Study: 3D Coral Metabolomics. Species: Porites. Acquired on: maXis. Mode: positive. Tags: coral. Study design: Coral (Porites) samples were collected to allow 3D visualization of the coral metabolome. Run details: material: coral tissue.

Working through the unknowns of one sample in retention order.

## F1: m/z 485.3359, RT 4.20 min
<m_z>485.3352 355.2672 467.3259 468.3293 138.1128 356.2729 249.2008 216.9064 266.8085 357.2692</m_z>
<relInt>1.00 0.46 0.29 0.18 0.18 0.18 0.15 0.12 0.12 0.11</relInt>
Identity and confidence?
Precursor loses H2O to 467.3259.

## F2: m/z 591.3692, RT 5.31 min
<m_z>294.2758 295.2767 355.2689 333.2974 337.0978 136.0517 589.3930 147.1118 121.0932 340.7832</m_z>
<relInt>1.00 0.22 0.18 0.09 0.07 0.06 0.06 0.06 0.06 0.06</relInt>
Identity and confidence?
By mass alone: 147.1118 C6H15N2O2+.

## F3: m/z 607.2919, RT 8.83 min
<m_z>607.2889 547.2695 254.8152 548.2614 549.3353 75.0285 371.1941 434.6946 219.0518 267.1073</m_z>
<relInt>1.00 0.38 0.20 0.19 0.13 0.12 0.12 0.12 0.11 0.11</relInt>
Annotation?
Precursor loses C2H4O2 to 547.2695.

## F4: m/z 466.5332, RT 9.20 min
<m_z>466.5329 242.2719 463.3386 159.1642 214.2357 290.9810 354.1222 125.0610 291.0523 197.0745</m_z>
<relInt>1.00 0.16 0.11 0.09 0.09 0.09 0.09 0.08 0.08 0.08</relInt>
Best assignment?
Tentative composition C32H68N+. A better scan would help confirm this.

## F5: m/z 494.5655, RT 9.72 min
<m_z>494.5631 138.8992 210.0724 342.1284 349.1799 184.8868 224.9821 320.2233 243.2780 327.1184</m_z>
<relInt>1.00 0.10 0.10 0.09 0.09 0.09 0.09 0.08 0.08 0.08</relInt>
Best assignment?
Tentative composition C34H72N+. A better scan would help confirm this.

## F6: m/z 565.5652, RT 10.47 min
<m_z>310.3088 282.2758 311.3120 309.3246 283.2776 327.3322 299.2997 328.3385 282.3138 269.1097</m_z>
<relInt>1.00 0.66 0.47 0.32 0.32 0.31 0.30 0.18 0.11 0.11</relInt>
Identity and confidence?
Tentative composition C36H73N2O2+. Much of the strong signal is not assigned to this ion.

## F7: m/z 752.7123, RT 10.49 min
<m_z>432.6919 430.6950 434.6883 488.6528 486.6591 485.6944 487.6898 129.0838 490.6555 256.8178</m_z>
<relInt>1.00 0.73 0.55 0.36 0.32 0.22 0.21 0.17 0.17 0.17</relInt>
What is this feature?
Tentative composition C47H94NO5+. Much of the strong signal is not assigned to this ion.
